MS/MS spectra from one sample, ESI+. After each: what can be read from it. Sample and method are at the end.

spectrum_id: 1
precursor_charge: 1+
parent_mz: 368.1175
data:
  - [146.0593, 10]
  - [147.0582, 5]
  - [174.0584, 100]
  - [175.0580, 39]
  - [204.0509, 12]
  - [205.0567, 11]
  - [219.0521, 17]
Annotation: Ranked ion formulas (unconfirmed): C17H22NO6S+ (score 0.42, explains 93%). Eluted at 1602 s.

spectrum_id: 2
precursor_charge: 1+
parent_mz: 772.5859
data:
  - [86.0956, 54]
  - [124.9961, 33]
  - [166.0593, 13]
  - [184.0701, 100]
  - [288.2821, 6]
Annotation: Ion formula C43H83NO8P+; adduct and structure open. Eluted at 1672 s.

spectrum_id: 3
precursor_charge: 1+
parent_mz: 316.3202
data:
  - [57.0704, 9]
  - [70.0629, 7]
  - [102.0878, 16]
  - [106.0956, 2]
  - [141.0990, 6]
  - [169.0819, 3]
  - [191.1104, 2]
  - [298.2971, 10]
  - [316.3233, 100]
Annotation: Tentative composition C19H42NO2+. Eluted at 1649 s.

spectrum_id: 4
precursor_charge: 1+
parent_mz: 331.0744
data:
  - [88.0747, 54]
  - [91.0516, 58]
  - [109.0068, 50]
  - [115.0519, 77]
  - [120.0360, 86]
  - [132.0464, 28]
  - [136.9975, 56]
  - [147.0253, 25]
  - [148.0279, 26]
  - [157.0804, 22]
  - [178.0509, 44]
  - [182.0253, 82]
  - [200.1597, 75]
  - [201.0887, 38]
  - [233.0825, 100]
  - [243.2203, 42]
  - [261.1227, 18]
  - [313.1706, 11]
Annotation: Low-mass fragments fit 88.0747 C4H10NO+. Ranked ion formulas (unconfirmed): C16H15N2O4S+ (score 0.40, explains 81%). Eluted at 1548 s.

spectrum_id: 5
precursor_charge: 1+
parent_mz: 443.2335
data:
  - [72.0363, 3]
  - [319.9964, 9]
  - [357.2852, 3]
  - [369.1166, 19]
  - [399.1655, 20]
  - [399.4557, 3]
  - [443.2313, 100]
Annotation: Ion formula C28H31N2O3+; adduct and structure open. Eluted at 1568 s.

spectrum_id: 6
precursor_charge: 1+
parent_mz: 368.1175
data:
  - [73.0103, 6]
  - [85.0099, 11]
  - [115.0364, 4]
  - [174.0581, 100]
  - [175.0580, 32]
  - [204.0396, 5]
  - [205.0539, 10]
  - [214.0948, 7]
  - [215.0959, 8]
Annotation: Unknown. Eluted at 1639 s.

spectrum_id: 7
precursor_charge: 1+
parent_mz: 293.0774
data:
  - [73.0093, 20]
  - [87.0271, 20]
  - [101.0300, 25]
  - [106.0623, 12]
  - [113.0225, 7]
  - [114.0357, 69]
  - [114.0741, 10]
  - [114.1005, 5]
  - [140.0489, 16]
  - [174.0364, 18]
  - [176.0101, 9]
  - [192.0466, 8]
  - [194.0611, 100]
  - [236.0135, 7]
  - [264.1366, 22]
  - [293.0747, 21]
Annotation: Tentative composition C14H17N2OS2+. Eluted at 1550 s.
Chance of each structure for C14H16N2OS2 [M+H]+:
- C=CCn1c(=S)[nH]c2sc3c(c2c1=O)CCC(C)C3, p=0.46
- other, p=0.54

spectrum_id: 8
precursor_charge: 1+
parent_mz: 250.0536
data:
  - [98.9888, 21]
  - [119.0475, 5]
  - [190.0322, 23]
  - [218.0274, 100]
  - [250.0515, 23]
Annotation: Precursor loses CH4O to 218.0274, C2H4O2 to 190.0322. Ion C12H12NO3S+, likely [M+H]+ of C12H11NO3S; structure open. Eluted at 1542 s.

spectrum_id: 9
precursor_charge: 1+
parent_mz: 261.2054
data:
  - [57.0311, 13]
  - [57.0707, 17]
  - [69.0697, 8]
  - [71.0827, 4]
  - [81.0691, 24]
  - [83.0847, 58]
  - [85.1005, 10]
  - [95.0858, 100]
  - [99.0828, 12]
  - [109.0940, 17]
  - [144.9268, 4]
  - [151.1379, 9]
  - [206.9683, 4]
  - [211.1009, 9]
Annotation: Tentatively the lipid MG 11:0 (C14H28O4, [M+H]+). Eluted at 1544 s.

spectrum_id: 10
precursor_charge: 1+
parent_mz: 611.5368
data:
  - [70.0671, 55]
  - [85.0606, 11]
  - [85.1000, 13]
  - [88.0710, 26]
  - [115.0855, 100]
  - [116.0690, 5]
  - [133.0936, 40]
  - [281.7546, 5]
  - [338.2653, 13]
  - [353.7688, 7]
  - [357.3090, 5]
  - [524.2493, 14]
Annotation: Low-mass fragments fit 116.0690 C5H10NO2+, 115.0855 C5H11N2O+, 85.1000 C6H13+. Eluted at 1637 s.

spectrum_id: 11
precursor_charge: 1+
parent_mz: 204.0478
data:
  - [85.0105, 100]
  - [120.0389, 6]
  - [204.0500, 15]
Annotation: Tentative composition C11H10NOS+. Possibly formed in the source. Eluted at 1598 s.

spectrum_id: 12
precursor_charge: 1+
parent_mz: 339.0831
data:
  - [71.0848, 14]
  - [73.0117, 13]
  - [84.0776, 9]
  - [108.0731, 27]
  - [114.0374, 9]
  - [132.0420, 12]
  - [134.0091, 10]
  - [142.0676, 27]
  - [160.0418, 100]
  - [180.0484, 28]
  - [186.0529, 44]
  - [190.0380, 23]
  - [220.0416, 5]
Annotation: Likely Pyochelin Methyl Ester, COC(=O)C1CSC(C2CSC(c3ccccc3O)=N2)N1C or a close isomer (C15H18N2O3S2, [M+H]+). This scan alone may not settle the call. Eluted at 1579 s.
Chance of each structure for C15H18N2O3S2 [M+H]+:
- Pyochelin Methyl Ester, COC(=O)C1CSC(C2CSC(c3ccccc3O)=N2)N1C, p=0.27
- Thiazostatin B, CN1C(C2CSC(c3ccccc3O)=N2)SCC1(C)C(=O)O, p=0.17
- other, p=0.56

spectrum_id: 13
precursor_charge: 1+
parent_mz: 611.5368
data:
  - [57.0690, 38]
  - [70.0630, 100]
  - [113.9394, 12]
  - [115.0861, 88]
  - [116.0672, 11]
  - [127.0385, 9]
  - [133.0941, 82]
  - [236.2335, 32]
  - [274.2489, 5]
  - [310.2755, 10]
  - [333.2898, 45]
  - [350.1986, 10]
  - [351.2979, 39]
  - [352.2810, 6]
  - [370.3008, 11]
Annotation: Tentative composition C36H71N2O5+. This scan alone may not settle the call. Eluted at 1672 s.

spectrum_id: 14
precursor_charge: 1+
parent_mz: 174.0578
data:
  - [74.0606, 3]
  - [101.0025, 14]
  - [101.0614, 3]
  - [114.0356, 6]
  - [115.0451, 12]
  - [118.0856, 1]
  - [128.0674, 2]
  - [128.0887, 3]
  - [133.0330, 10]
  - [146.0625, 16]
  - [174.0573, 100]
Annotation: Likely calcium adduct ion: CaC9H12N+. Eluted at 1632 s.

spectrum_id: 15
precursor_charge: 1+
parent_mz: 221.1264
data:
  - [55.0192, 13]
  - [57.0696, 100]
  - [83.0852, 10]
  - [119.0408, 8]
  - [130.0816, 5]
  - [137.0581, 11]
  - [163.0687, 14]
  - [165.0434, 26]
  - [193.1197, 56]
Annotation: Low-mass fragments fit 83.0852 C6H11+, 57.0696 C4H9+, 55.0192 C3H3O+. Ranked ion formulas (unconfirmed): C12H17N2O2+ (score 0.27, explains 69%). Eluted at 1589 s.

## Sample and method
Species: Streptomyces sp.
Acquired on: 6530A Q-TOF LC/MS
This injection: strain: KL109B; latitude and longitude as deposited: 18.06 N, 89.48 W
Study: Mexican Actinobacterial Isolates
